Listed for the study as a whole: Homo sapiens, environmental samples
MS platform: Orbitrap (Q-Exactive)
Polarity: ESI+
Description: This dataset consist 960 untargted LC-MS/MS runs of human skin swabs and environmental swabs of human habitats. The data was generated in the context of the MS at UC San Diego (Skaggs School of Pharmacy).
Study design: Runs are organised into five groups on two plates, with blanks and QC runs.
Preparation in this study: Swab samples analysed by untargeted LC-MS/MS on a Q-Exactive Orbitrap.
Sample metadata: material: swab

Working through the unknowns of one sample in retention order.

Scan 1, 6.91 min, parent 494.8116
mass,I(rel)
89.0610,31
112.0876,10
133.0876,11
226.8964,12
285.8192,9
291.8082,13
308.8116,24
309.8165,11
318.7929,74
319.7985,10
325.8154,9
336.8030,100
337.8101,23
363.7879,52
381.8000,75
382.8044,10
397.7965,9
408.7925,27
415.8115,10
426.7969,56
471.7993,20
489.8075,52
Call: Reads as inorganic or metal-containing ion.

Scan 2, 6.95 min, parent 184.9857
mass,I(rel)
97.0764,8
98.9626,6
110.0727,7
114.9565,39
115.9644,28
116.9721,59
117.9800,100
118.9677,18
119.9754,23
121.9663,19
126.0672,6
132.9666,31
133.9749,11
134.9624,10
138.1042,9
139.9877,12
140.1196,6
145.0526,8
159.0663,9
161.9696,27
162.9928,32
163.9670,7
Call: Reads as inorganic or metal-containing ion.

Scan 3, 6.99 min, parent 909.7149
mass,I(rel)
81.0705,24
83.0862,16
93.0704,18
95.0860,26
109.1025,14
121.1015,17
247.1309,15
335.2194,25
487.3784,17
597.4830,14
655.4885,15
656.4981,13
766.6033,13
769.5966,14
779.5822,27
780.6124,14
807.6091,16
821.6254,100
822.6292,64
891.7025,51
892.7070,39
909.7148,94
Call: Low-mass fragments fit 95.0860 C7H11+, 93.0704 C7H9+, 83.0862 C6H11+, 81.0705 C6H9+.

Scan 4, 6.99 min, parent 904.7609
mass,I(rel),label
79.0548,36,C6H7+
81.0705,87,C6H9+
83.0862,42,C6H11+
91.0546,21,C7H7+
93.0704,59,C7H9+
95.0860,100,C7H11+
97.1017,32,C7H13+
105.0703,22,C8H9+
107.0859,38,C8H11+
109.1015,62,C8H13+
119.0859,23,C9H11+
121.1014,59,
123.1170,22,C9H15+
135.1171,44,C10H15+
149.1324,32,C11H17+
261.2210,27,C18H29O+
277.2164,29,C18H29O2+
571.4717,35,C37H63O4+
573.4875,31,C37H65O4+
575.5042,45,C37H67O4+
587.4670,24,C37H63O5+
601.5198,21,C39H69O4+
Call: Best ion formula, uncertain: C55H102NO8+.

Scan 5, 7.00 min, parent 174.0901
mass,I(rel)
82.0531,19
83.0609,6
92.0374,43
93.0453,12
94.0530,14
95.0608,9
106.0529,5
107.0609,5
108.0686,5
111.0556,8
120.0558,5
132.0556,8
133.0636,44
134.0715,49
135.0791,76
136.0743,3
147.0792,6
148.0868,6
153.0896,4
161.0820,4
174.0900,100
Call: Low-mass fragments fit 134.0715 C7H8N3+, 132.0556 C7H6N3+, 120.0558 C6H6N3+, 107.0609 C6H7N2+.

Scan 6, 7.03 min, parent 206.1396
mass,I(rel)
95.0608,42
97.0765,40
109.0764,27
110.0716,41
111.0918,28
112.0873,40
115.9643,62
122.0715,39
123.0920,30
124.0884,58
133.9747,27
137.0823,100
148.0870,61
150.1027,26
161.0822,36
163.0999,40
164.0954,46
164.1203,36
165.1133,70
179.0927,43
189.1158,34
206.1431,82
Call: Mass differences fit C2H7N to 161.0822. Low-mass fragments fit 161.0822 C8H9N4+, 150.1027 C8H12N3+, 148.0870 C8H10N3+, 137.0823 C6H9N4+, 122.0715 C6H8N3+, 112.0873 C5H10N3+, 111.0918 C6H11N2+, 110.0716 C5H8N3+, 109.0764 C6H9N2+, 97.0765 C5H9N2+, 95.0608 C5H7N2+.

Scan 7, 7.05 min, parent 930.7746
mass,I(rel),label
79.0548,29,C6H7+
81.0704,100,C6H9+
83.0869,26,
91.0557,22,
93.0705,43,C7H9+
95.0860,83,C7H11+
97.1025,24,
107.0860,31,C8H11+
109.1015,57,C8H13+
119.0873,22,
121.1013,42,
123.1181,20,
135.1170,32,C10H15+
147.1186,20,
149.1341,17,
161.1349,19,
261.2233,14,
597.4954,14,
599.5018,81,
600.5101,32,C39H68O4+•
601.5278,20,
615.5123,24,
Call: Best ion formula, uncertain: C57H104NO8+.

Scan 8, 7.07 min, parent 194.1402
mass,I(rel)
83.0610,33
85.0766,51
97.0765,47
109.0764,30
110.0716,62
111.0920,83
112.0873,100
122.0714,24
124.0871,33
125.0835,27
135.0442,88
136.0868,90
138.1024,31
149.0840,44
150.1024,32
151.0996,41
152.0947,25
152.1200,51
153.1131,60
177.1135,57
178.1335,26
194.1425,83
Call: Mass differences fit NH3 to 177.1135, C3H6 to 152.0947. Low-mass fragments fit 153.1131 C7H13N4+, 150.1024 C8H12N3+, 138.1024 C7H12N3+, 136.0868 C7H10N3+, 124.0871 C6H10N3+, 122.0714 C6H8N3+, 112.0873 C5H10N3+, 111.0920 C6H11N2+, 110.0716 C5H8N3+, 109.0764 C6H9N2+, 97.0765 C5H9N2+, 85.0766 C4H9N2+, 83.0610 C4H7N2+.
